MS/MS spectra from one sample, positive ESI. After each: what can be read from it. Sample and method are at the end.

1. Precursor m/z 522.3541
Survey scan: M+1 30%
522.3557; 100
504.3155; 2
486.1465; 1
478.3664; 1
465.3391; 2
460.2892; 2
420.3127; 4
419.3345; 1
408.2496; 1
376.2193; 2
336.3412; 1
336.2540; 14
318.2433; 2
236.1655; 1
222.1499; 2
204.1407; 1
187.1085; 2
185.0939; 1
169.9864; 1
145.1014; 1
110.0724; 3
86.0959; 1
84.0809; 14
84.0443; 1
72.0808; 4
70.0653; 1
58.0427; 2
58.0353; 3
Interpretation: Best ion formula, uncertain: C28H48N3O6+. A better scan would help confirm this. RT 8.7 min. Collision energy 32.
Peak formulas, by exact mass: 70.0653 C4H8N+; 72.0808 C4H10N+; 84.0443 C4H6NO+; 84.0809 C5H10N+; 86.0959 C5H12N+; 145.1014 C11H13+; 187.1085 C8H15N2O3+; 222.1499 C13H20NO2+; 236.1655 C14H22NO2+; 318.2433 C20H32NO2+; 336.2540 C20H34NO3+ loss of C8H14N2O3; 408.2496 C21H34N3O5+ loss of C7H14O; 420.3127 C25H42NO4+ loss of C3H6N2O2; 522.3557 precursor

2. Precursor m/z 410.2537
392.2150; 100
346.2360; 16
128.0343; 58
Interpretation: Composition C22H36NO6+; not identified further. A better scan would help confirm this. The spectrum may be mixed. RT 8.6 min. Collision energy 32.

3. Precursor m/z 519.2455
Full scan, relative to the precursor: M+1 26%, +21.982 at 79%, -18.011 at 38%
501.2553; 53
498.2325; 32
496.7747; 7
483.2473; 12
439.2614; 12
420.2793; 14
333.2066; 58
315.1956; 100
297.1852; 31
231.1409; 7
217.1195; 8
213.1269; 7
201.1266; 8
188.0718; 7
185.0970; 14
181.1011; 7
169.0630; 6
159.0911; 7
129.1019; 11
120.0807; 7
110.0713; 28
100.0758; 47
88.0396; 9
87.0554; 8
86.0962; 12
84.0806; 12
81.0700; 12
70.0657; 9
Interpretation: By mass alone: 120.0807 C8H10N+, 110.0713 C5H8N3+, 100.0758 C5H10NO+, 88.0396 C3H6NO2+, 87.0554 C3H7N2O+, 86.0962 C5H12N+, 84.0806 C5H10N+, 81.0700 C6H9+, 70.0657 C4H8N+. RT 8.6 min. Collision energy 32.

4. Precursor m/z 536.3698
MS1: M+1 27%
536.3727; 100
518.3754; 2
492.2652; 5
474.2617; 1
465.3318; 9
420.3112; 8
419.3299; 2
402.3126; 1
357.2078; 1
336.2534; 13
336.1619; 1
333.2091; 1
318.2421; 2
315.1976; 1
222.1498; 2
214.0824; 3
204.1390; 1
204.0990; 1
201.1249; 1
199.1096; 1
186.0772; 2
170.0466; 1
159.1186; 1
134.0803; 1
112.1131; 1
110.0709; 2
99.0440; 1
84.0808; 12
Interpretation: By mass alone: 110.0709 C5H8N3+, 99.0440 C5H7O2+, 84.0808 C5H10N+. RT 8.7 min. Collision energy 32.

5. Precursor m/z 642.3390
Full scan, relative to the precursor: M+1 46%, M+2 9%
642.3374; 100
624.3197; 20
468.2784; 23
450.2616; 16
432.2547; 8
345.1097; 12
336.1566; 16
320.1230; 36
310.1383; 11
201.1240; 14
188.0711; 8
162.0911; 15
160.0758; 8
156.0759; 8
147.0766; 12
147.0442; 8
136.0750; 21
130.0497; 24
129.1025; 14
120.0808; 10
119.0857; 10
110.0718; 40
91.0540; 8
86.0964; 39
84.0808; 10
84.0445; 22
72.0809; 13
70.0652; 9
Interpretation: By mass alone: 147.0766 C5H11N2O3+, 130.0497 C5H8NO3+, 129.1025 C6H13N2O+, 120.0808 C8H10N+, 119.0857 C9H11+, 110.0718 C5H8N3+, 91.0540 C7H7+, 86.0964 C5H12N+, 84.0808 C5H10N+, 84.0445 C4H6NO+, 72.0809 C4H10N+, 70.0652 C4H8N+. RT 8.6 min. Collision energy 32.

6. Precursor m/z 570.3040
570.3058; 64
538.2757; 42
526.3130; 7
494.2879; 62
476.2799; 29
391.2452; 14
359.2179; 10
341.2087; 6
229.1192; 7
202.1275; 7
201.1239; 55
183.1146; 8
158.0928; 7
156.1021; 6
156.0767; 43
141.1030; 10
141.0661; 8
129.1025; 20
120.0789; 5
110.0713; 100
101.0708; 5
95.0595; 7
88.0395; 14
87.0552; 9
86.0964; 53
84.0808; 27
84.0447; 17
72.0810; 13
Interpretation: Best ion formula, uncertain: C30H45NNaO8+. This ion alone may not settle the call. The spectrum may be mixed. RT 8.6 min. Collision energy 32.
Peak formulas, by exact mass: 72.0810 C4H10N+; 84.0447 C4H6NO+; 84.0808 C5H10N+; 86.0964 C5H12N+; 88.0395 C3H6NO2+; 120.0789 C6H11NNa+; 156.1021 C8H14NO2+; 229.1192 C13H18NaO2+; 341.2087 C20H30NaO3+; 391.2452 C21H36NaO5+ loss of C9H9NO3; 476.2799 C30H38NO4+ loss of H7NaO4; 494.2879 C28H41NNaO5+ loss of C2H4O3; 526.3130 C29H45NNaO6+ loss of CO2; 570.3058 precursor

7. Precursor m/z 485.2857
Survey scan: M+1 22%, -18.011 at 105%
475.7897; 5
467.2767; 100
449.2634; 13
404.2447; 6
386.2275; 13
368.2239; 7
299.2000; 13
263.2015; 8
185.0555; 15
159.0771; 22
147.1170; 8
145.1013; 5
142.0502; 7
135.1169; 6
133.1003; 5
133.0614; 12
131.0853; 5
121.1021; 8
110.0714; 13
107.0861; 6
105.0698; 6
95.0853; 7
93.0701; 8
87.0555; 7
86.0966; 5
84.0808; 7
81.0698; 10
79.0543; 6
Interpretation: Likely formula C24H40N2O8 ([M+H]+, ion C24H41N2O8+). RT 8.6 min. Collision energy 32.
Peak formulas, by exact mass: 79.0543 C6H7+; 81.0698 C6H9+; 84.0808 C5H10N+; 86.0966 C5H12N+; 87.0555 C3H7N2O+; 93.0701 C7H9+; 95.0853 C7H11+; 105.0698 C8H9+; 107.0861 C8H11+; 121.1021 C9H13+; 131.0853 C10H11+; 133.0614 C4H9N2O3+; 135.1169 C10H15+; 142.0502 C6H8NO3+; 145.1013 C11H13+; 147.1170 C11H15+; 159.0771 C6H11N2O3+; 185.0555 C7H9N2O4+; 263.2015 C17H27O2+; 404.2447 C23H34NO5+ loss of CH7NO3; 449.2634 C24H37N2O6+ loss of 2 H2O; 467.2767 C24H39N2O7+ loss of H2O

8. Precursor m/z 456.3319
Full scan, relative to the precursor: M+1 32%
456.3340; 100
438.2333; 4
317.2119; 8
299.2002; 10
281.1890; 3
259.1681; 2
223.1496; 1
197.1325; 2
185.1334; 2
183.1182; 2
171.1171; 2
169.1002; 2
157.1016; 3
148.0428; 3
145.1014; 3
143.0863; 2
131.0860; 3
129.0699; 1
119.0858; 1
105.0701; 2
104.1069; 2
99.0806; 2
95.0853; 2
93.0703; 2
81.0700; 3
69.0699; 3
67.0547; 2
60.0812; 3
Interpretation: Best ion formula, uncertain: C25H46NO6+. This spectrum alone may not be enough to confirm it. RT 8.6 min. Collision energy 32.
Peak formulas, by exact mass: 67.0547 C5H7+; 69.0699 C5H9+; 81.0700 C6H9+; 93.0703 C7H9+; 95.0853 C7H11+; 99.0806 C6H11O+; 105.0701 C8H9+; 119.0858 C9H11+; 129.0699 C10H9+; 131.0860 C10H11+; 143.0863 C11H11+; 145.1014 C11H13+; 157.1016 C12H13+; 171.1171 C13H15+; 185.1334 C14H17+; 197.1325 C15H17+; 456.3340 precursor

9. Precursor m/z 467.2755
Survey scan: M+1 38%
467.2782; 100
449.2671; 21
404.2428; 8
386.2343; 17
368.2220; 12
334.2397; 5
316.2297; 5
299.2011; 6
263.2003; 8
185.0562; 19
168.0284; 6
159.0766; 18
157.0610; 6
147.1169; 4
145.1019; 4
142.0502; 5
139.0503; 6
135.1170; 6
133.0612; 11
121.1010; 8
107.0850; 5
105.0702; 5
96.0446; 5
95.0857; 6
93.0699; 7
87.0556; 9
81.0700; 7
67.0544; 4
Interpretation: Best ion formula, uncertain: C24H39N2O7+. RT 8.6 min. Collision energy 32.
Peak formulas, by exact mass: 67.0544 C5H7+; 81.0700 C6H9+; 87.0556 C3H7N2O+; 93.0699 C7H9+; 95.0857 C7H11+; 96.0446 C5H6NO+; 105.0702 C8H9+; 107.0850 C8H11+; 121.1010 C9H13+; 133.0612 C4H9N2O3+; 135.1170 C10H15+; 139.0503 C6H7N2O2+; 142.0502 C6H8NO3+; 145.1019 C11H13+; 147.1169 C11H15+; 157.0610 C6H9N2O3+; 159.0766 C6H11N2O3+; 168.0284 C7H6NO4+; 185.0562 C7H9N2O4+; 263.2003 C17H27O2+; 299.2011 C20H27O2+ loss of C4H12N2O5; 334.2397 C23H30N2+•; 368.2220 C23H30NO3+ loss of CH9NO4; 386.2343 C23H32NO4+ loss of CH7NO3; 404.2428 C23H34NO5+ loss of CH5NO2; 467.2782 precursor

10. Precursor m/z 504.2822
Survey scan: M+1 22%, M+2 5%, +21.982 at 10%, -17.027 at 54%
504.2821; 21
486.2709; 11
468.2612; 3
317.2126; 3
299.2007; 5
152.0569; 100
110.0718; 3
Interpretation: Likely formula C25H37N5O6 ([M+H]+, ion C25H38N5O6+). Likely class: Fatty Acyls. RT 8.6 min. Collision energy 32.
Ranked candidates for C25H37N5O6 [M+H]+: O=C(CCCCCCC1C(=O)CC(O)C1C=CC(O)CCCCCO)Nc1nc2[nH]cnc2c(=O)[nH]1 (in silico) 0.14; other 0.86
Peak formulas, by exact mass: 152.0569 C5H6N5O+; 299.2007 C20H27O2+; 486.2709 C25H36N5O5+ loss of H2O; 504.2821 precursor

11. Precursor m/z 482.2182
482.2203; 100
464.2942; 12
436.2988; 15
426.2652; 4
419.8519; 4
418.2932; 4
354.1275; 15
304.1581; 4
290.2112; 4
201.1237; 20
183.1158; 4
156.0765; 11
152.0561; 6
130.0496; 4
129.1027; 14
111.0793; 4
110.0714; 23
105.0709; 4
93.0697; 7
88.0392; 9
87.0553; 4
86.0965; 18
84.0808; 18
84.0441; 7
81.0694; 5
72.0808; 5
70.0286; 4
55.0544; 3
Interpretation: Best ion formula, uncertain: C22H37NNaO7S+. This ion alone may not settle the call. The spectrum may be mixed. RT 8.6 min. Collision energy 32.
Peak formulas, by exact mass: 55.0544 C4H7+; 70.0286 C3H4NO+; 72.0808 C4H10N+; 81.0694 C6H9+; 84.0441 C4H6NO+; 84.0808 C5H10N+; 86.0965 C5H12N+; 88.0392 C3H6NO2+; 93.0697 C7H9+; 105.0709 C8H9+; 130.0496 C5H8NO3+; 152.0561 C4H10NO5+; 290.2112 C18H28NO2+ loss of C4H9NaO5S; 304.1581 C14H26NO4S+ loss of C8H11NaO3; 482.2203 precursor

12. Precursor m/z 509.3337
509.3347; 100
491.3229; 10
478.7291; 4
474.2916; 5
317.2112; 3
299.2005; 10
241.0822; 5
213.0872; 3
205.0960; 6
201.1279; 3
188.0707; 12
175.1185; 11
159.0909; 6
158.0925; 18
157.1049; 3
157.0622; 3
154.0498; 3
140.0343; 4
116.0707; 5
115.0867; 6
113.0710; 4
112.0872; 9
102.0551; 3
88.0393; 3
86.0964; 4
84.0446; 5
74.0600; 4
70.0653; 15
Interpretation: Likely formula C26H44N4O6 ([M+H]+, ion C26H45N4O6+). The spectrum may be mixed. RT 8.6 min. Collision energy 32.
Peak formulas, by exact mass: 70.0653 C4H8N+; 74.0600 C3H8NO+; 84.0446 C4H6NO+; 86.0964 C5H12N+; 88.0393 C3H6NO2+; 102.0551 C4H8NO2+; 112.0872 C5H10N3+; 113.0710 C5H9N2O+; 115.0867 C5H11N2O+; 116.0707 C5H10NO2+; 140.0343 C6H6NO3+; 154.0498 C7H8NO3+; 158.0925 C6H12N3O2+; 159.0909 C10H11N2+; 175.1185 C6H15N4O2+; 188.0707 C11H10NO2+; 201.1279 C14H17O+; 213.0872 C9H13N2O4+; 241.0822 C10H13N2O5+; 299.2005 C20H27O2+; 317.2112 C20H29O3+ loss of C6H16N4O3; 491.3229 C26H43N4O5+ loss of H2O; 509.3347 precursor

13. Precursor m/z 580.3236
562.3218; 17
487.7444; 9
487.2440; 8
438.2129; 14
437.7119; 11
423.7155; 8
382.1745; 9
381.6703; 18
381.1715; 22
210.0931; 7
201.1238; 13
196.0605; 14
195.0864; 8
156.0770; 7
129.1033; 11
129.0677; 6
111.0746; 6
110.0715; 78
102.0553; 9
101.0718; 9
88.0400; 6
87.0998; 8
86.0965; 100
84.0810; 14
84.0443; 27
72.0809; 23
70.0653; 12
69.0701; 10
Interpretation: Candidate ion formulas, none certain: C29H46N3O9+, score 0.18. By mass alone: 156.0770 C6H10N3O2+, 110.0715 C5H8N3+, 102.0553 C4H8NO2+, 88.0400 C3H6NO2+, 86.0965 C5H12N+, 84.0810 C5H10N+, 84.0443 C4H6NO+, 72.0809 C4H10N+, 70.0653 C4H8N+, 69.0701 C5H9+. The spectrum may be mixed. RT 8.6 min. Collision energy 32.

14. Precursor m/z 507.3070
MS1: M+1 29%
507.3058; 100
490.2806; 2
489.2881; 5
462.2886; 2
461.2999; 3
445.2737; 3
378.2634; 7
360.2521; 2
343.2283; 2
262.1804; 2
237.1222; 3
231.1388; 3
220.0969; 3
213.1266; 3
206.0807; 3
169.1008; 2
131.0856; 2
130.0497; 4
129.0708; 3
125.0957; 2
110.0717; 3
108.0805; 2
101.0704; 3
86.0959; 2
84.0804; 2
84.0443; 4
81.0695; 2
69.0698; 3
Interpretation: Best ion formula, uncertain: C27H43N2O7+. RT 8.6 min. Collision energy 32.
Peak formulas, by exact mass: 69.0698 C5H9+; 81.0695 C6H9+; 84.0443 C4H6NO+; 84.0804 C5H10N+; 86.0959 C5H12N+; 101.0704 C4H9N2O+; 108.0805 C7H10N+; 125.0957 C8H13O+; 129.0708 C10H9+; 130.0497 C5H8NO3+; 131.0856 C10H11+; 169.1008 C13H13+; 206.0807 C11H12NO3+; 213.1266 C15H17O+; 220.0969 C12H14NO3+; 231.1388 C15H19O2+; 262.1804 C16H24NO2+; 343.2283 C22H31O3+ loss of C5H12N2O4; 378.2634 C22H36NO4+ loss of C5H7NO3; 461.2999 C26H41N2O5+ loss of CH2O2; 490.2806 C27H40NO7+ loss of NH3; 507.3058 precursor

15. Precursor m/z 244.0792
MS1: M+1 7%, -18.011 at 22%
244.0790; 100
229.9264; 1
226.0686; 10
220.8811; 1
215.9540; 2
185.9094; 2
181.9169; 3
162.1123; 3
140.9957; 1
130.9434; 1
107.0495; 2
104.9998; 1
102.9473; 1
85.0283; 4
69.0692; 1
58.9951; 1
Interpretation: Best ion formula, uncertain: C8H15NNaO6+. RT 8.6 min. Collision energy 32.
Ranked candidates for C8H15NO6 [M+Na]+: N-acetylglucosamine, CC(=O)NC1C(O)OC(CO)C(O)C1O 0.11; CNC(=O)C1OC(CO)C(O)C(O)C1O 0.03; other 0.86
Peak formulas, by exact mass: 69.0692 C5H9+ loss of C3H6NNaO6; 85.0283 C4H5O2+ loss of C4H10NNaO4; 107.0495 C7H7O+ loss of CH8NNaO5; 226.0686 C8H13NNaO5+ loss of H2O; 244.0790 precursor

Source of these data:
Sample origin: Homo sapiens
Mass spectrometer: Thermo Q Exactive HF-X Orbitrap
Study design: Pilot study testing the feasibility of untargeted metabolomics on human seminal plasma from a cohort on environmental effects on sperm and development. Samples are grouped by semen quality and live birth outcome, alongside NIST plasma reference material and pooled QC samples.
Birth outcome: Not-live birth
Material: seminal plasma
Clinical group: low semen quality
Run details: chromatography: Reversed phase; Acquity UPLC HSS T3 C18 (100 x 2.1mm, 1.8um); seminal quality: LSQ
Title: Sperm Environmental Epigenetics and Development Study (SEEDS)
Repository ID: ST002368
